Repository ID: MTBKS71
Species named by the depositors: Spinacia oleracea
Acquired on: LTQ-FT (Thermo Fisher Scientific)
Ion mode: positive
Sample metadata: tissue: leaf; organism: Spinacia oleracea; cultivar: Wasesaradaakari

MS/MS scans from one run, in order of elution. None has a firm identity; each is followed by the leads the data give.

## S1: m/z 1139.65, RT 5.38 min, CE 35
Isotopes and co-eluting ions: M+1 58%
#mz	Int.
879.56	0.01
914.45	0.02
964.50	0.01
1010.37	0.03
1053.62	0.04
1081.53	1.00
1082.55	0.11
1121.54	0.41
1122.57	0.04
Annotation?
Ion formula probably C60H92KN8O11+. Another ion of the same compound would help confirm this.

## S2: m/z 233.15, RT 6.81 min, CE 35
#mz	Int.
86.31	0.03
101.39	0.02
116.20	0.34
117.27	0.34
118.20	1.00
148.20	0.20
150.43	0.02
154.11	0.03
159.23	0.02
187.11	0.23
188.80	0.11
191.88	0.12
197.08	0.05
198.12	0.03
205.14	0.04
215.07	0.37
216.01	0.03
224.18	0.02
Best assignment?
Ion formula probably C10H21N2O4+. This spectrum alone may not be enough to confirm it.

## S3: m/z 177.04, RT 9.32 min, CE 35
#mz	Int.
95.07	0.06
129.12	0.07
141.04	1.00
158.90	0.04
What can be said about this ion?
Ion formula probably C6H9O6+. This spectrum alone may not be enough to confirm it. The spectrum may be mixed.

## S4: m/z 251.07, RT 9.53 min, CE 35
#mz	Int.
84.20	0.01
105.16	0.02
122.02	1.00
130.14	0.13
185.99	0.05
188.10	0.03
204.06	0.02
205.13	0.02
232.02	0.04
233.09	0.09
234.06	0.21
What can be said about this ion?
Ion formula probably C16H11O3+. This spectrum alone may not be enough to confirm it.

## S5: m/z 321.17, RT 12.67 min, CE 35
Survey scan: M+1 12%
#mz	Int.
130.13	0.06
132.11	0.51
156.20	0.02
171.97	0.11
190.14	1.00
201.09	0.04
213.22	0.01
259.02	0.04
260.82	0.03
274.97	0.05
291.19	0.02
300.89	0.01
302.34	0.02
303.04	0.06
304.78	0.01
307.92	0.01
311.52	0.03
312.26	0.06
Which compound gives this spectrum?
Ion formula probably C13H25N2O7+. This spectrum alone may not be enough to confirm it.

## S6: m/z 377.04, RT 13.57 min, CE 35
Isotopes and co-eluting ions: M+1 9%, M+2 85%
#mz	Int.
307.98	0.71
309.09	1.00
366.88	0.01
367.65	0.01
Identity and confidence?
Likely inorganic or metal-containing ion. A better scan would help confirm this.

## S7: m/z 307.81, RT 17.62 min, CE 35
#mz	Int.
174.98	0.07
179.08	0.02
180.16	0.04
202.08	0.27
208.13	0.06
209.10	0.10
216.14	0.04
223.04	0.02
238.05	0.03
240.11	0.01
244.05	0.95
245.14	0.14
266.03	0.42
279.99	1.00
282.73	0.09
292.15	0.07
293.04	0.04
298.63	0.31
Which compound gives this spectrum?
Likely multiply charged ion. Another ion of the same compound would help confirm this. The spectrum may be mixed.

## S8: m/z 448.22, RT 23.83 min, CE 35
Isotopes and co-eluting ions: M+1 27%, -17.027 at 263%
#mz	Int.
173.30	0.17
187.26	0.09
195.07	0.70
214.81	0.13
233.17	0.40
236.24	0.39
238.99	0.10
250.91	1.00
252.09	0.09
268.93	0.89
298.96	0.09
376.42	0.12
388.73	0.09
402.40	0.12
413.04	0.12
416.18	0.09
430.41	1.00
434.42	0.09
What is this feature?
Ion formula probably C20H34NO10+. This spectrum alone may not be enough to confirm it.

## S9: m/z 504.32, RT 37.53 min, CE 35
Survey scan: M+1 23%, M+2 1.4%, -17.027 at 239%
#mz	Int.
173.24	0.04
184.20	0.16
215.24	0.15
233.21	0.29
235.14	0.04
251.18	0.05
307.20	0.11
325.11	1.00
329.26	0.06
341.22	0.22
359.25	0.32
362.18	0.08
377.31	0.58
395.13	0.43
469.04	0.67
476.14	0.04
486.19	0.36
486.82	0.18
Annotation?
Ion formula probably C25H46NO9+. This spectrum alone may not be enough to confirm it.

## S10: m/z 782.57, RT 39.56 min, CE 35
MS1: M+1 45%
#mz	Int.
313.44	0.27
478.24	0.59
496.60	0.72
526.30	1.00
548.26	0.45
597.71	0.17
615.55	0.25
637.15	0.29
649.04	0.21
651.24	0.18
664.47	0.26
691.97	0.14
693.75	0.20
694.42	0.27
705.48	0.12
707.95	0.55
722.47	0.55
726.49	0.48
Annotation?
Ion formula probably C44H81NO8P+. This spectrum alone may not be enough to confirm it.

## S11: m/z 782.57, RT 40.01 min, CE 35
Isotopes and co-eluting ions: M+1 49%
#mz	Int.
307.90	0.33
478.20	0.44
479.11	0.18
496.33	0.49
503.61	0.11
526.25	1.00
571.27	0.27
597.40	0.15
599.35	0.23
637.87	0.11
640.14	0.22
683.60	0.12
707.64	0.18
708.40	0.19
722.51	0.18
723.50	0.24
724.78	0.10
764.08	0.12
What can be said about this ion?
Ion formula probably C44H81NO8P+. This spectrum alone may not be enough to confirm it.

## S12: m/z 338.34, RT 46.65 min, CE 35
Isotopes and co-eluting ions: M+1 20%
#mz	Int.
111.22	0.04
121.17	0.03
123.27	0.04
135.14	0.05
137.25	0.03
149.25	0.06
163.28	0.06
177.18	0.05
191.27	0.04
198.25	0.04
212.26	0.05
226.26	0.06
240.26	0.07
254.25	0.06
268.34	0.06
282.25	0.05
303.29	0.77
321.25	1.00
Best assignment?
Ion formula probably C22H44NO+. This spectrum alone may not be enough to confirm it.

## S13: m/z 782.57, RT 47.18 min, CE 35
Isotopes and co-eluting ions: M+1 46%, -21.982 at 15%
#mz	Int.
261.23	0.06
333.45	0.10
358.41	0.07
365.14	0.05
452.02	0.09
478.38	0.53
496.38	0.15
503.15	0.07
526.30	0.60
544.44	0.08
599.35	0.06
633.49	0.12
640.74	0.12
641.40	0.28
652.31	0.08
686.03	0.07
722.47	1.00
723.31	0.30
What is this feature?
Ion formula probably C44H81NO8P+. This spectrum alone may not be enough to confirm it.

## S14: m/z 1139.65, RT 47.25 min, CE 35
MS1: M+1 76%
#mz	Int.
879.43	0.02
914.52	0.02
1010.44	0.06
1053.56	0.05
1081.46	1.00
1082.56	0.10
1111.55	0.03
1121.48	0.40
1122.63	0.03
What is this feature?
Ion formula probably C60H92KN8O11+. Another ion of the same compound would help confirm this.

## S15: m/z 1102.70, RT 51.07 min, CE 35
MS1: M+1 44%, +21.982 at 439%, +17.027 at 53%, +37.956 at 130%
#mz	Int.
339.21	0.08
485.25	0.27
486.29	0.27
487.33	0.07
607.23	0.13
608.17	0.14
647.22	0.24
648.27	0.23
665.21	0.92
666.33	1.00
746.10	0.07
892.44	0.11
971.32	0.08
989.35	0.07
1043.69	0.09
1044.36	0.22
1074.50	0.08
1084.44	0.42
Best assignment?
Tentatively Aureobasidin A, CCC(C)C1NC(=O)C2CCCN2C(=O)C(Cc2ccccc2)N(C)C(=O)C(Cc2ccccc2)NC(=O)C(C(C)C)N(C)C(=O)C(C(C)CC)OC(=O)C(C(C)(C)O)N(C)C(=O)C(CC(C)C)NC(=O)C(C(C)C)N(C)C1=O or a related isomer (C60H92N8O11, [M+H]+). The selected precursor is its M+1 isotope peak.
